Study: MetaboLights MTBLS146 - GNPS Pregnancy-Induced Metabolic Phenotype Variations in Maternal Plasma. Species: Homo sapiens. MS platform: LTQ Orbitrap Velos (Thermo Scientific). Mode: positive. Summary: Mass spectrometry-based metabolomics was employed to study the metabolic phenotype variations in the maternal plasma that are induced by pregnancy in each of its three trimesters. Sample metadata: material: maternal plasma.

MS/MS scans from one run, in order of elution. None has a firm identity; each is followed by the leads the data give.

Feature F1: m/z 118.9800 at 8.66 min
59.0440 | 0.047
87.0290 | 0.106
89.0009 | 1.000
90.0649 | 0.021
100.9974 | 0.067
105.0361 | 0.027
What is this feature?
Likely inorganic or metal-containing ion. This scan alone may not settle the call. Estimated probability 0.78.

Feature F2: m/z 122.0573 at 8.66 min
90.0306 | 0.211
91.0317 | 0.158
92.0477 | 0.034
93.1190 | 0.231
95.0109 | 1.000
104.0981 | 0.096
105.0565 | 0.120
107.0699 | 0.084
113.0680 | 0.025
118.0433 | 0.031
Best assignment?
Ion formula probably C5H9NNaO+. Another ion of the same compound would help confirm this. Some main peaks are unassigned, so the spectrum may be mixed.

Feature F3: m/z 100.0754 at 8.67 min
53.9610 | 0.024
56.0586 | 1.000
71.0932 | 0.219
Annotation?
Ion formula probably C5H10NO+. This scan alone may not settle the call. Some main peaks are unassigned, so the spectrum may be mixed.

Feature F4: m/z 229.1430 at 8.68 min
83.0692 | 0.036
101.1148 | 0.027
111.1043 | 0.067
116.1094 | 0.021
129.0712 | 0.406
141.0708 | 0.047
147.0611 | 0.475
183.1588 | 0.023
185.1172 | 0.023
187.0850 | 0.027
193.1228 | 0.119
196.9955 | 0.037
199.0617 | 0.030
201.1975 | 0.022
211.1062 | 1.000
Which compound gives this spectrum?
Ion formula probably C12H21O4+. This scan alone may not settle the call. Some main peaks are unassigned, so the spectrum may be mixed.

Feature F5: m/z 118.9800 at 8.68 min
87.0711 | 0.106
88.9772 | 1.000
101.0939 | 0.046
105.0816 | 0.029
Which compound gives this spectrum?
Likely inorganic or metal-containing ion. This scan alone may not settle the call. Estimated probability 0.78.

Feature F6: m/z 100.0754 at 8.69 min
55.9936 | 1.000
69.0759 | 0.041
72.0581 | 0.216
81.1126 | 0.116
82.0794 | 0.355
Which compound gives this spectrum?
Ion formula probably C5H10NO+. This scan alone may not settle the call. Some main peaks are unassigned, so the spectrum may be mixed.

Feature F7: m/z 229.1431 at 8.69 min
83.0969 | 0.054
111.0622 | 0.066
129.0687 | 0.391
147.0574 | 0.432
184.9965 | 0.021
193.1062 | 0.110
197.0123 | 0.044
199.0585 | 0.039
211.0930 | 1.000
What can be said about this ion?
Ion formula C12H21O4+; adduct and structure open. This scan alone may not settle the call. Some main peaks are unassigned, so the spectrum may be mixed.

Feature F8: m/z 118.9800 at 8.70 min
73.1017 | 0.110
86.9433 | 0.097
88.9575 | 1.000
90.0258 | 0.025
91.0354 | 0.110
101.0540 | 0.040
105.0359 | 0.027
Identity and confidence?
Likely inorganic or metal-containing ion. This scan alone may not settle the call. Estimated probability 0.78.

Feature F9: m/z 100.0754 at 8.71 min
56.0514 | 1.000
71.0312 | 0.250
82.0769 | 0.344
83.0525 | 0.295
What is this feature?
Ion formula probably C5H10NO+. Some main peaks are unassigned, so the spectrum may be mixed.

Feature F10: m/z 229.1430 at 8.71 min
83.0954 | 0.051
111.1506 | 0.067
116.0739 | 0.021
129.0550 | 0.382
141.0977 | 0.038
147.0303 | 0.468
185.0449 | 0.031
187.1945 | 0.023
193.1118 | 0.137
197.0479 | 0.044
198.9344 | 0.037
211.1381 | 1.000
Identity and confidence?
Ion formula probably C12H21O4+. This scan alone may not settle the call. Some main peaks are unassigned, so the spectrum may be mixed.

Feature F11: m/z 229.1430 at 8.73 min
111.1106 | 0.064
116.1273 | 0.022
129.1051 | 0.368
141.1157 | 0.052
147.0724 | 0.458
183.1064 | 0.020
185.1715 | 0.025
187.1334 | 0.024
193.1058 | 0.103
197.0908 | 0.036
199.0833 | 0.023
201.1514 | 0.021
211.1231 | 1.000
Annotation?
Ion formula probably C12H21O4+. This scan alone may not settle the call. Some main peaks are unassigned, so the spectrum may be mixed.

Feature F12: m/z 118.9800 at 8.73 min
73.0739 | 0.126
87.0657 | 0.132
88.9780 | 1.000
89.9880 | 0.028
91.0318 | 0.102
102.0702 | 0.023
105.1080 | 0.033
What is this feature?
Likely inorganic or metal-containing ion. This scan alone may not settle the call. Estimated probability 0.78.

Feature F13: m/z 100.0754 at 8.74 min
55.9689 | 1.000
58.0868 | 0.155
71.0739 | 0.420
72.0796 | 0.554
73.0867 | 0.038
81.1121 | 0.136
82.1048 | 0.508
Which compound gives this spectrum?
Ion formula probably C5H10NO+. Some main peaks are unassigned, so the spectrum may be mixed.

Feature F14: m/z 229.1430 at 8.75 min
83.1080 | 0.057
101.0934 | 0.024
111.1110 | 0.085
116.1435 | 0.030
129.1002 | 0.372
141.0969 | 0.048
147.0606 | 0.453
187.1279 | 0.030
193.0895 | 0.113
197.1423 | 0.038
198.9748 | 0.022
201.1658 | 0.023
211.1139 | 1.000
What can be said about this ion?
Ion formula C12H21O4+; adduct and structure open. This scan alone may not settle the call. Some main peaks are unassigned, so the spectrum may be mixed.

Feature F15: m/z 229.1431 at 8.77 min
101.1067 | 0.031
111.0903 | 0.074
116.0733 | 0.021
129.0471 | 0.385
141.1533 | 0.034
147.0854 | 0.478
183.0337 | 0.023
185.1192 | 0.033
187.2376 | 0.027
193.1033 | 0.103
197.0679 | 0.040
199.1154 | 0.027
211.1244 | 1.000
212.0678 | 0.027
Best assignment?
Ion formula probably C12H21O4+. This scan alone may not settle the call. Some main peaks are unassigned, so the spectrum may be mixed.

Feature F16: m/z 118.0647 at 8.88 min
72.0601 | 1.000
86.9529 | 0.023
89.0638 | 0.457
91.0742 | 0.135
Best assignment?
Ion formula probably C8H8N+. This scan alone may not settle the call.
